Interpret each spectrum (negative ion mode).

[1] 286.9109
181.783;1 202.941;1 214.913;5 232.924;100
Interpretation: Likely inorganic or metal-containing ion. This scan alone may not settle the call. Confidence 0.78. Eluted at 4.1 min. CE 30.

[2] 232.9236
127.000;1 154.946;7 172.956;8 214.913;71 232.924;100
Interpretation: Likely inorganic or metal-containing ion. Confidence 0.80. Eluted at 4.1 min. CE 30.

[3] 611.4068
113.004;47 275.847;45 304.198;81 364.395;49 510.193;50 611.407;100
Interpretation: Ion formula probably C35H60ClO6-. This ion alone may not settle the call. Eluted at 4.1 min. CE 30.

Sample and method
Mass spectrometer: Thermo Q Exactive Plus Orbitrap
Preparation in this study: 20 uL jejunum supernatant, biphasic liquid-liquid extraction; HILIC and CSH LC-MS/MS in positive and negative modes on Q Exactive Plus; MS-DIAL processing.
Sample: run type: pooled QC; method: CSH, negative mode; material: Jejunum
Study: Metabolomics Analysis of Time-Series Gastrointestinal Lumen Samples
